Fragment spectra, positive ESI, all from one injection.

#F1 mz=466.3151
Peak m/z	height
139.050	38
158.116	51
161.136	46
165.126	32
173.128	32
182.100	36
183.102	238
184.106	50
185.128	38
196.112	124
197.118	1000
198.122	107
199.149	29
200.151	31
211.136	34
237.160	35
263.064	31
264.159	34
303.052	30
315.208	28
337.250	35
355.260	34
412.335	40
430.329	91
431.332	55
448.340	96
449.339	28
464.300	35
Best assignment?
Likely glycocholic acid, CC(CCC(=O)NCC(=O)O)C1CCC2C3C(O)CC4CC(O)CCC4(C)C3CC(O)C12C or a close isomer (C26H43NO6, [M+H]+). This scan alone may not settle the call. (p = 0.85). Retention 4.5 min.
Fragment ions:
- 183.102: C10H15O3+
- 196.112: C14H14N+
- 197.118: C11H17O3+
Ranked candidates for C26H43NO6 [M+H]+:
- glycocholic acid, CC(CCC(=O)NCC(=O)O)C1CCC2C3C(O)CC4CC(O)CCC4(C)C3CC(O)C12C (0.17)
- glycohyocholic acid, CC(CCC(=O)NCC(=O)O)C1CCC2C3C(O)C(O)C4CC(O)CCC4(C)C3CCC12C (0.07)
- CC(CCC(=O)NCC(=O)O)C1CCC2C3CC(O)C4CC(O)CCC4(C)C3CC(O)C12C (0.04)
- other (0.72)

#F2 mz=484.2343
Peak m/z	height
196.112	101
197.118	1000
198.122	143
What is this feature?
Ion formula probably C24H38NO7S+. This scan alone may not settle the call. (p = 0.60). Retention 4.5 min.
Fragment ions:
- 196.112: C14H14N+
- 197.118: C11H17O3+

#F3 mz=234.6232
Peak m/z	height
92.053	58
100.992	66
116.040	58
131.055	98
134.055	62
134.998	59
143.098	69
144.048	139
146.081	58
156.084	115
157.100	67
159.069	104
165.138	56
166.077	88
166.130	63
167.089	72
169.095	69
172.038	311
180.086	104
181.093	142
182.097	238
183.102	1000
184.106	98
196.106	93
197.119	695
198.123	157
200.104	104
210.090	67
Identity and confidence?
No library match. Formula: undetermined. Retention 4.5 min.

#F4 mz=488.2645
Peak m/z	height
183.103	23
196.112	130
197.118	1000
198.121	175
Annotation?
Ion formula probably C27H38NO7+. This scan alone may not settle the call. (p = 0.78). Retention 4.6 min.
Fragment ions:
- 196.112: C14H14N+
- 197.118: C11H17O3+

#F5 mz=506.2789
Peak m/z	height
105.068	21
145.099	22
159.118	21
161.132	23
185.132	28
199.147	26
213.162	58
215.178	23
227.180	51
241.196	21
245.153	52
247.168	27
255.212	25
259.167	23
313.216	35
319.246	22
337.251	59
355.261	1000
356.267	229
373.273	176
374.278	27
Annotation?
Ion formula C24H44NO8S+; adduct and structure open. This scan alone may not settle the call. Retention 4.6 min.

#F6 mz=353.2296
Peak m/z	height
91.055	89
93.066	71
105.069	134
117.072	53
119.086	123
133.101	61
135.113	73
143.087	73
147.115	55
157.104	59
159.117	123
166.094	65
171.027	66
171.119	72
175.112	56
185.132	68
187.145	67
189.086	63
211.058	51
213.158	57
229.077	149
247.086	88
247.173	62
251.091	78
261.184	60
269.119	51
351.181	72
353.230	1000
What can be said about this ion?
Ion formula probably C18H34NaO5+. This scan alone may not settle the call. Retention 4.7 min.

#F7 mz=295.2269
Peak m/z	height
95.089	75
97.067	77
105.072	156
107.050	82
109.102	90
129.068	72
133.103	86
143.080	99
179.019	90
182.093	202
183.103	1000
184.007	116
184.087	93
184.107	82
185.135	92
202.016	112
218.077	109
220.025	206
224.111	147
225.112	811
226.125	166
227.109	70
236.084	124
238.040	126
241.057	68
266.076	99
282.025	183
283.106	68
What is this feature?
Ion formula C18H31O3+; adduct and structure open. This scan alone may not settle the call. Much of the strong signal is not assigned to this ion. Retention 4.7 min.

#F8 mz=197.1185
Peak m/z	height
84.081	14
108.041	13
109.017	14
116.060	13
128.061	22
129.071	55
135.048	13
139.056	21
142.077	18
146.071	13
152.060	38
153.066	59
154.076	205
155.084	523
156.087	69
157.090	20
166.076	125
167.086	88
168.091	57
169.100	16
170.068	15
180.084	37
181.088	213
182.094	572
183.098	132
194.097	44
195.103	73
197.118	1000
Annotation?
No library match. Formula: undetermined. Mass differences fit CH5N to 166.076. Retention 4.8 min.

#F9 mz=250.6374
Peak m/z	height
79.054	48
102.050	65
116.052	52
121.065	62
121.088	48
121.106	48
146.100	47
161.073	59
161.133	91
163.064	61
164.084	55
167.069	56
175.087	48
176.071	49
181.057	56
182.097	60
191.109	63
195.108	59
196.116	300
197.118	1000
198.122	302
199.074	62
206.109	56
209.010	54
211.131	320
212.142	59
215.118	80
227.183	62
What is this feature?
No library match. Formula: undetermined. Retention 4.9 min.

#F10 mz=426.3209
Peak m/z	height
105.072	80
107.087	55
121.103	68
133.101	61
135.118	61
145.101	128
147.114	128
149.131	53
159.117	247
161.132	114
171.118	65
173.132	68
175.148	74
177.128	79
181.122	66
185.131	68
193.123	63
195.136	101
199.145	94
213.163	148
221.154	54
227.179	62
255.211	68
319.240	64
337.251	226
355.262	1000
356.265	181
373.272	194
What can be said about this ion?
Ion formula C24H44NO5+; adduct and structure open. This scan alone may not settle the call. Retention 5.0 min.

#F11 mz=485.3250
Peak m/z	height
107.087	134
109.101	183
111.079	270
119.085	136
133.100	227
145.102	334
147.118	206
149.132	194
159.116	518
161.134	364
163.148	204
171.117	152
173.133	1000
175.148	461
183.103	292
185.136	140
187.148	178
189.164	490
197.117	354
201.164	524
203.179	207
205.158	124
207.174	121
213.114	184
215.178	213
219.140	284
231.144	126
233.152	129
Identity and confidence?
Ion C30H45O5+, likely [M+H]+ of C30H44O5; structure open. (p = 0.78). Retention 5.1 min.
Fragment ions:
- 109.101: C8H13+
- 119.085: C9H11+
- 145.102: C11H13+
- 149.132: C11H17+
- 161.134: C12H17+
- 163.148: C12H19+
- 171.117: C13H15+
- 173.133: C13H17+
- 175.148: C13H19+
- 187.148: C14H19+
- 189.164: C14H21+
- 197.117: C11H17O3+
- 201.164: C15H21+
- 203.179: C15H23+
- 207.174: C14H23O+

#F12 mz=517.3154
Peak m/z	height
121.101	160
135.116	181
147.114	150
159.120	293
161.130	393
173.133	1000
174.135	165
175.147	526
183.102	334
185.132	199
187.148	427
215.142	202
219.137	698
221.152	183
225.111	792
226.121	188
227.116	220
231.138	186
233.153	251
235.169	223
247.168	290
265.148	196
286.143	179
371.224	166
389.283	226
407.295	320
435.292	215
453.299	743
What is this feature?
Ion formula probably C30H45O7+. Retention 5.1 min.

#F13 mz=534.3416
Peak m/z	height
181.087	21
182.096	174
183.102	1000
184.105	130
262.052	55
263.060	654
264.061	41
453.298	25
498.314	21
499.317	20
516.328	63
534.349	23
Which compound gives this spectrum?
Ion formula probably C30H48NO7+. This scan alone may not settle the call. (p = 0.78). Retention 5.1 min.
Fragment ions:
- 182.096: C13H12N+
- 183.102: C10H15O3+
- 534.349: C30H48NO7+ (precursor)

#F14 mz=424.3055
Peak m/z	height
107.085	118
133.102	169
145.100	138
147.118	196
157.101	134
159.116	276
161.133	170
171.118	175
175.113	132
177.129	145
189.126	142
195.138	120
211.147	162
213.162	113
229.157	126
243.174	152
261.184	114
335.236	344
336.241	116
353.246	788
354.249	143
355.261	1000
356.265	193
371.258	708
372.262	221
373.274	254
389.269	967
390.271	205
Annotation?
Ion formula C24H42NO5+; adduct and structure open. This scan alone may not settle the call. Retention 5.2 min.

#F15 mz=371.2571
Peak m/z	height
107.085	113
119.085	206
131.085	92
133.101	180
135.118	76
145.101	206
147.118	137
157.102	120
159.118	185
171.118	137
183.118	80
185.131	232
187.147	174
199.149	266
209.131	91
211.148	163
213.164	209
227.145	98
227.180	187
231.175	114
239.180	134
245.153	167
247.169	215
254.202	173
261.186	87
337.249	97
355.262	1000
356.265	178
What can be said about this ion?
Ion formula C24H35O3+; adduct and structure open. (p = 0.99). Retention 5.2 min.
Fragment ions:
- 107.085: C8H11+
- 119.085: C9H11+
- 131.085: C10H11+
- 133.101: C10H13+
- 145.101: C11H13+
- 147.118: C11H15+
- 157.102: C12H13+
- 159.118: C12H15+
- 183.118: C14H15+
- 199.149: C15H19+
- 211.148: C16H19+
- 213.164: C16H21+
- 227.180: C17H23+
- 231.175: C16H23O+
- 239.180: C18H23+
- 245.153: C16H21O2+
- 247.169: C16H23O2+

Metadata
Organism or sample type: Mus musculus
Acquired on: impact
Health: healthy
Extract: methanol-water (1:1)
Method: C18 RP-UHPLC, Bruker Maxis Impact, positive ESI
Material: caecum tissue
Title: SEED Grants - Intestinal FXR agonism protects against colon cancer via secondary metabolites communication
